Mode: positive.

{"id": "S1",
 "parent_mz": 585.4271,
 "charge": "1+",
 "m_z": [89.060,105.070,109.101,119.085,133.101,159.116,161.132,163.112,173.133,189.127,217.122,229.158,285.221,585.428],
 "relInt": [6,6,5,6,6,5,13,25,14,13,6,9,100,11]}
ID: Small ions: 173.133 C13H17+, 163.112 C11H15O+, 161.132 C12H17+, 119.085 C9H11+, 109.101 C8H13+, 105.070 C8H9+, 89.060 C4H9O2+. Formula candidates: C33H62O6P+, score 0.44; C35H57N2O5+, score 0.28. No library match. Retention 6.6 min.

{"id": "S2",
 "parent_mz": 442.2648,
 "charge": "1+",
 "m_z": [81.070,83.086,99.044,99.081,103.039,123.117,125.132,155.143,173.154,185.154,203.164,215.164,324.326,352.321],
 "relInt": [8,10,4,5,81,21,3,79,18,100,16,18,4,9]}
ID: C19H40NO10+; most likely C19H36O10 as [M+NH4]+. No structure assigned. Retention 7.0 min.
Peak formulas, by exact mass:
81.070: C6H9+
83.086: C6H11+
99.081: C6H11O+
103.039: C4H7O3+
123.117: C9H15+
155.143: C10H19O+
173.154: C10H21O2+
185.154: C11H21O2+
203.164: C11H23O3+
215.164: C12H23O3+

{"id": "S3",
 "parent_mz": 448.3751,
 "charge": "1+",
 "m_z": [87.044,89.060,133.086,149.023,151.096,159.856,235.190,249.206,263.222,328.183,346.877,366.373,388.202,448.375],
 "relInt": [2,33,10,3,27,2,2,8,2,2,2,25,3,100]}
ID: C26H51NNaO3+; most likely C26H51NO3 as [M+Na]+. No structure assigned. Another ion of the same compound would help confirm this. Retention 7.2 min.
Peak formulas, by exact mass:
87.044: C4H7O2+
366.373: C24H48NO+
448.375: C26H51NNaO3+ precursor

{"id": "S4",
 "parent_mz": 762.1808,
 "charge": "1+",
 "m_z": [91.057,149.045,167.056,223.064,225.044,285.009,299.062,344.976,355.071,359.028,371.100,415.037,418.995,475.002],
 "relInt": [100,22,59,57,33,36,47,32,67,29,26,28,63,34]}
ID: Reads as siloxane background ion. Retention 7.3 min.

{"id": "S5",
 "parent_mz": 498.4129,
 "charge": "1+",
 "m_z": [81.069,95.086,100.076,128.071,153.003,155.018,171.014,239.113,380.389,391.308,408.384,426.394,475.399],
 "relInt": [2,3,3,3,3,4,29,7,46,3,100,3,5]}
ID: Best ion formula, uncertain: C29H56NO5+. Another ion of the same compound would help confirm this. Retention 6.9 min.
Peak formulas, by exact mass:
380.389: C25H50NO+
408.384: C26H50NO2+

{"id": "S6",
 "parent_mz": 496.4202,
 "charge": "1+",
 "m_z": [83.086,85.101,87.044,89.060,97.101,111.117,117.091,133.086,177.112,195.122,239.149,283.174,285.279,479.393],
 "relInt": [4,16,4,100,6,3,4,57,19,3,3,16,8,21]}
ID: [M+NH4]+ of C26H54O7; a weak lead is 3,6,9,12,15,18-Hexaoxadotriacontan-1-ol, CCCCCCCCCCCCCCOCCOCCOCCOCCOCCOCCO or something close to it. Likely class: Organooxygen compounds. Retention 6.7 min.
Ranked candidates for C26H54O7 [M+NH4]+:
3,6,9,12,15,18-Hexaoxadotriacontan-1-ol, CCCCCCCCCCCCCCOCCOCCOCCOCCOCCOCCO: 0.59
not listed: 0.41
Peak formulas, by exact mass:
85.101: C6H13+
87.044: C4H7O2+
97.101: C7H13+
117.091: C6H13O2+
283.174: C12H27O7+
479.393: C26H55O7+

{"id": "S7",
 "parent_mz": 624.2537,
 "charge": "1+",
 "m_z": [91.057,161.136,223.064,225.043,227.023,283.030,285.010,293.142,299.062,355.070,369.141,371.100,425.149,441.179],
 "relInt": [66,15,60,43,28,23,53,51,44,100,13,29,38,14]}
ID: Reads as siloxane background ion. Retention 7.3 min.

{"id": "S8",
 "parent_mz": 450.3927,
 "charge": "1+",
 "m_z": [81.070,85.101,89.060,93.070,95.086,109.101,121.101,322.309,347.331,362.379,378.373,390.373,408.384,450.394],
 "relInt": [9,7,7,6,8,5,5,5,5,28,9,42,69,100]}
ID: Precursor loses C2H2O to 408.384. Small ions: 121.101 C9H13+, 109.101 C8H13+, 95.086 C7H11+, 93.070 C7H9+, 89.060 C4H9O2+, 85.101 C6H13+, 81.070 C6H9+. Formula candidates: C28H52NO3+, score 0.48. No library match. Retention 7.0 min.

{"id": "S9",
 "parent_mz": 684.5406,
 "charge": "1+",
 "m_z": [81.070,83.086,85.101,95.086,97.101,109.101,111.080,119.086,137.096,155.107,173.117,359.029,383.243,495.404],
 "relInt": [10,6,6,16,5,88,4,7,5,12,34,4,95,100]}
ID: Best ion formula, uncertain: C39H74NO8+. Retention 7.0 min.
Peak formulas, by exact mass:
81.070: C6H9+
83.086: C6H11+
85.101: C6H13+
95.086: C7H11+
97.101: C7H13+
109.101: C8H13+
119.086: C9H11+
137.096: C9H13O+
155.107: C9H15O2+
173.117: C9H17O3+
383.243: C21H35O6+
495.404: C30H55O5+

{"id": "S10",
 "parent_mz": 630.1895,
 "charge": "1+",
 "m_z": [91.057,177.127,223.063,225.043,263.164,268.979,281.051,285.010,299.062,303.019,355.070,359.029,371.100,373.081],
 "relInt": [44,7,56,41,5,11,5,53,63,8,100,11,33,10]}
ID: Reads as siloxane background ion. Retention 7.3 min.

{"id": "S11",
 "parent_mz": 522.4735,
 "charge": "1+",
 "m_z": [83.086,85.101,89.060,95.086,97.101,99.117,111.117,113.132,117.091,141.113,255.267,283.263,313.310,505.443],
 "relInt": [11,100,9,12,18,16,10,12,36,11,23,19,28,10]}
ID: C29H64NO6+; most likely C29H60O6 as [M+NH4]+. No structure assigned. Retention 6.8 min.
Ranked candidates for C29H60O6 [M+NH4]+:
CCCCCCCCCCCCCCOCC(C)OCC(C)OCC(C)OCC(C)OCC(C)O (in silico): 0.18
not listed: 0.82
Peak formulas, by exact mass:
83.086: C6H11+
85.101: C6H13+
95.086: C7H11+
97.101: C7H13+
99.117: C7H15+
111.117: C8H15+
113.132: C8H17+
117.091: C6H13O2+
255.267: C17H35O+
283.263: C18H35O2+

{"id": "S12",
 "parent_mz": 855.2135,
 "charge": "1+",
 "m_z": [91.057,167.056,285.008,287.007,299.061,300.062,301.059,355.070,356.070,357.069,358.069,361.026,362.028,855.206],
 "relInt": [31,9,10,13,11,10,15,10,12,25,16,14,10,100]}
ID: Formula: undetermined. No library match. Retention 7.3 min.

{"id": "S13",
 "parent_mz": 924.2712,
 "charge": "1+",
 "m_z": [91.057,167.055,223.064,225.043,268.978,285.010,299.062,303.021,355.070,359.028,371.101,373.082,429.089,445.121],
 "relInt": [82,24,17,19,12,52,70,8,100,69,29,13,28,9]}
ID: Reads as siloxane background ion. Retention 7.1 min.

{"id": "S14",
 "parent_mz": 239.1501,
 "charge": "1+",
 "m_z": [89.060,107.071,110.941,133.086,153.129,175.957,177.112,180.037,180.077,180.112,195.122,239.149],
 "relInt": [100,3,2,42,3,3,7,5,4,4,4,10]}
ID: [M+H]+ of C10H22O6, probably pentaethylene glycol, OCCOCCOCCOCCOCCO. Likely class: Organooxygen compounds. Retention 7.2 min.
Ranked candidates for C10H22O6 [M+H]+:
pentaethylene glycol, OCCOCCOCCOCCOCCO: 0.89
not listed: 0.11
Peak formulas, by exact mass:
89.060: C4H9O2+ (*CCOCCO)
177.112: C8H17O4+ (*CCOCCOCCOCCO)
239.149: C10H23O6+ precursor

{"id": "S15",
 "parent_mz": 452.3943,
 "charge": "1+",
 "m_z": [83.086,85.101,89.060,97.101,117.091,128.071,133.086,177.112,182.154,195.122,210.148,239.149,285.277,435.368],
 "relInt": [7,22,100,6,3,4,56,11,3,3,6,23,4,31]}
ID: [M+NH4]+ of C24H50O6; a weak lead is CCCCCCCCCCCCCCOCCOCCOCCOCCOCCO or something close to it. Likely class: Organooxygen compounds. Retention 6.7 min.
Ranked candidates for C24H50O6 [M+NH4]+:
CCCCCCCCCCCCCCOCCOCCOCCOCCOCCO: 0.54
not listed: 0.46
Peak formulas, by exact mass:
83.086: C6H11+
85.101: C6H13+
97.101: C7H13+
210.148: C12H20NO2+
239.149: C10H23O6+
435.368: C24H51O6+

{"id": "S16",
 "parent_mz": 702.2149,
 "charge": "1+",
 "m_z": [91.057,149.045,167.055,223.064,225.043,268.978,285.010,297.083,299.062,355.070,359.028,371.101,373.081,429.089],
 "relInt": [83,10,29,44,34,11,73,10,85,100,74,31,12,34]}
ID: Reads as siloxane background ion. Retention 7.2 min.

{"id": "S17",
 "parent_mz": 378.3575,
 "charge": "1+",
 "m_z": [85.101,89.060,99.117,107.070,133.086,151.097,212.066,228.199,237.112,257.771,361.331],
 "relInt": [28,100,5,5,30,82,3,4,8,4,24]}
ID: [M+NH4]+ of C21H44O4; a weak lead is 2-[2-(2-pentadecoxyethoxy)ethoxy]ethanol, CCCCCCCCCCCCCCCOCCOCCOCCO or something close to it. Likely class: Organooxygen compounds. Retention 7.0 min.
Ranked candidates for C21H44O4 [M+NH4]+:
2-[2-(2-pentadecoxyethoxy)ethoxy]ethanol, CCCCCCCCCCCCCCCOCCOCCOCCO: 0.66
not listed: 0.34
Peak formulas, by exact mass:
85.101: C6H13+
99.117: C7H15+
107.070: C4H11O3+
151.097: C6H15O4+
361.331: C21H45O4+

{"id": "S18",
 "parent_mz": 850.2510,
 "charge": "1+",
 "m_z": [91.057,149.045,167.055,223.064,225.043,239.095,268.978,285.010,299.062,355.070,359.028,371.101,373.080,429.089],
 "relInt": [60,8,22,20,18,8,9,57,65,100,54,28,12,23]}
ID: Reads as siloxane background ion. Retention 7.3 min.

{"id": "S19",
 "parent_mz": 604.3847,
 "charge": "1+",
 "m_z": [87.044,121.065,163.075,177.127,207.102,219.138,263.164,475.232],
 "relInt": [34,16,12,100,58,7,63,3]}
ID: [M+NH4]+ of C34H50O8, probably Cc1cc(CCC(=O)OCCOCCOCCOC(=O)CCc2cc(C)c(O)c(C(C)(C)C)c2)cc(C(C)(C)C)c1O. Likely class: Benzene and substituted derivatives. Retention 6.9 min.
Ranked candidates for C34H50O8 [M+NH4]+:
Cc1cc(CCC(=O)OCCOCCOCCOC(=O)CCc2cc(C)c(O)c(C(C)(C)C)c2)cc(C(C)(C)C)c1O: 0.85
not listed: 0.15
Peak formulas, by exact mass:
87.044: C4H7O2+
121.065: C8H9O+
163.075: C10H11O2+
177.127: C12H17O+ (*Cc1cc(C)c(O)c(C(C)(C)C)c1)
207.102: C12H15O3+
219.138: C14H19O2+ (*C(=O)CCc1cc(C)c(O)c(C(C)(C)C)c1)
263.164: C16H23O3+ (*CCOC(=O)CCc1cc(C)c(O)c(C(C)(C)C)c1)

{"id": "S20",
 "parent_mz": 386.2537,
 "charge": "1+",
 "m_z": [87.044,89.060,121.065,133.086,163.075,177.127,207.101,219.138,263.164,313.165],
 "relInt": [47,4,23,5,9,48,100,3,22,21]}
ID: [M+NH4]+ of C20H32O6, probably Cc1cc(CCC(=O)OCCOCCOCCO)cc(C(C)(C)C)c1O. Likely class: Benzene and substituted derivatives. Retention 7.2 min.
Ranked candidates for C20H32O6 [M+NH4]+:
Cc1cc(CCC(=O)OCCOCCOCCO)cc(C(C)(C)C)c1O: 0.80
not listed: 0.20
Peak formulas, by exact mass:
87.044: C4H7O2+
89.060: C4H9O2+ (*CCOCCO)
121.065: C8H9O+
163.075: C10H11O2+
177.127: C12H17O+ (*Cc1cc(C)c(O)c(C(C)(C)C)c1)
207.101: C12H15O3+
313.165: C16H25O6+ (*c1cc(CCC(=O)OCCOCCOCCO)cc(C)c1O)

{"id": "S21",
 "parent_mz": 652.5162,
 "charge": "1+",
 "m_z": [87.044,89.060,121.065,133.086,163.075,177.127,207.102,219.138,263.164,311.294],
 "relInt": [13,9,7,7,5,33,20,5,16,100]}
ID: Formula candidates: C38H70NO7+, score 0.73. If right, neutral C38H69NO7, [M+H]+. Assuming C38H70NO7+: peaks explained: 311.294 C20H39O2+, 263.164 C16H23O3+, 219.138 C14H19O2+, 207.102 C12H15O3+, 177.127 C12H17O+, 163.075 C10H11O2+, 121.065 C8H9O+, 87.044 C4H7O2+. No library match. Retention 6.8 min.

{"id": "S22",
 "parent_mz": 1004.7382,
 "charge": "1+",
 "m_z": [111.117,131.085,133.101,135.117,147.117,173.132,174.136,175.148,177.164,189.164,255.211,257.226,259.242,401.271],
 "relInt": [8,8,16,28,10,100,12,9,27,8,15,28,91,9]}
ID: Best ion formula, uncertain: C65H98NO7+. Retention 6.8 min.
Peak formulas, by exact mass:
111.117: C8H15+
131.085: C10H11+
135.117: C10H15+
147.117: C11H15+
173.132: C13H17+
175.148: C13H19+
177.164: C13H21+
189.164: C14H21+
255.211: C19H27+
257.226: C19H29+
259.242: C19H31+

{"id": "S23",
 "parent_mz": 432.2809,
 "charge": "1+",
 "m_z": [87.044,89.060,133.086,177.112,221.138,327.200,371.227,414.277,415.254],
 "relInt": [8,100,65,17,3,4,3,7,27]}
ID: [M+NH4]+ of C18H38O10, probably Nonaethylene glycol, OCCOCCOCCOCCOCCOCCOCCOCCOCCO. Likely class: Organooxygen compounds. Retention 7.0 min.
Ranked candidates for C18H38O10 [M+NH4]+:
Nonaethylene glycol, OCCOCCOCCOCCOCCOCCOCCOCCOCCO: 0.75
not listed: 0.25
Peak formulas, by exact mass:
87.044: C4H7O2+
89.060: C4H9O2+ (*CCOCCO)
177.112: C8H17O4+ (*CCOCCOCCOCCO)
327.200: C14H31O8+ (*OCCOCCOCCOCCOCCOCCOCCO)
415.254: C18H39O10+

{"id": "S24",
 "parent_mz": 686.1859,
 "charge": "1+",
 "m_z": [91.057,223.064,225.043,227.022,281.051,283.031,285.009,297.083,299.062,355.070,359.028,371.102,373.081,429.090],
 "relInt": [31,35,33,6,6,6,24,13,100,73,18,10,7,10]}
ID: Reads as siloxane background ion. Retention 6.8 min.

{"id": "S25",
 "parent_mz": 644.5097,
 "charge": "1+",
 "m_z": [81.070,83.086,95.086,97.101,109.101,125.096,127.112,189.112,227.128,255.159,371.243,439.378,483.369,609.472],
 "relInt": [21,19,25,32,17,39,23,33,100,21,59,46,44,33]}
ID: C36H70NO8+; most likely C36H66O8 as [M+NH4]+. No structure assigned. Likely class: Glycerolipids. Retention 7.1 min.
Peak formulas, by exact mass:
81.070: C6H9+
83.086: C6H11+
95.086: C7H11+
97.101: C7H13+
109.101: C8H13+
125.096: C8H13O+
127.112: C8H15O+
189.112: C9H17O4+
227.128: C12H19O4+
255.159: C14H23O4+
371.243: C20H35O6+
439.378: C27H51O4+
483.369: C28H51O6+
609.472: C36H65O7+

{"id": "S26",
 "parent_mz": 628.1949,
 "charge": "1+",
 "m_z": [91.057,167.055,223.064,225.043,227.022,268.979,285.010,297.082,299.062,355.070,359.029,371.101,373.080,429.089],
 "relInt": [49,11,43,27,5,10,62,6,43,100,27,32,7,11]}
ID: Reads as siloxane background ion. Retention 6.8 min.

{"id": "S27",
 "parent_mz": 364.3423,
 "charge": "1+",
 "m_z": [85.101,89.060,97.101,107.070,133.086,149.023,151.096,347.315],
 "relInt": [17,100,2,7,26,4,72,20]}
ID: [M+NH4]+ of C20H42O4; a weak lead is 2-[2-(2-tetradecoxyethoxy)ethoxy]ethanol, CCCCCCCCCCCCCCOCCOCCOCCO or something close to it. Likely class: Organooxygen compounds. Retention 6.7 min.
Ranked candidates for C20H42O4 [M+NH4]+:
2-[2-(2-tetradecoxyethoxy)ethoxy]ethanol, CCCCCCCCCCCCCCOCCOCCOCCO: 0.61
not listed: 0.39
Peak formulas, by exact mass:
85.101: C6H13+
107.070: C4H11O3+
151.096: C6H15O4+
347.315: C20H43O4+

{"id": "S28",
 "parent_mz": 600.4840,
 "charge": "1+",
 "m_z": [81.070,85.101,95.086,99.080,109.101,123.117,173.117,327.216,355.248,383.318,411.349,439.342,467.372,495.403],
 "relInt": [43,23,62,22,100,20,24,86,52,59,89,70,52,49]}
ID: Best ion formula, uncertain: C34H66NO7+. Retention 6.9 min.
Peak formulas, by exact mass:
81.070: C6H9+
85.101: C6H13+
95.086: C7H11+
99.080: C6H11O+
109.101: C8H13+
123.117: C9H15+
173.117: C9H17O3+
327.216: C18H31O5+
355.248: C20H35O5+
411.349: C25H47O4+
439.342: C26H47O5+
467.372: C28H51O5+
495.403: C30H55O5+

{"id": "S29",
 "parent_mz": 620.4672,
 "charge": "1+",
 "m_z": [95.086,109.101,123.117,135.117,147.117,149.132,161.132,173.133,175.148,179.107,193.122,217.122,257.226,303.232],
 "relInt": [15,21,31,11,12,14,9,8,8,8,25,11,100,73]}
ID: Formula candidates: C40H62NO4+, score 0.68. Assuming C40H62NO4+: assigned ions: 303.232 C20H31O2+, 257.226 C19H29+, 217.122 C14H17O2+, 193.122 C12H17O2+, 179.107 C11H15O2+, 175.148 C13H19+, 173.133 C13H17+, 161.132 C12H17+, 149.132 C11H17+, 147.117 C11H15+, 135.117 C10H15+, 123.117 C9H15+, 109.101 C8H13+, 95.086 C7H11+. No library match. Retention 7.2 min.

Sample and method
MS platform: Q Exactive
Study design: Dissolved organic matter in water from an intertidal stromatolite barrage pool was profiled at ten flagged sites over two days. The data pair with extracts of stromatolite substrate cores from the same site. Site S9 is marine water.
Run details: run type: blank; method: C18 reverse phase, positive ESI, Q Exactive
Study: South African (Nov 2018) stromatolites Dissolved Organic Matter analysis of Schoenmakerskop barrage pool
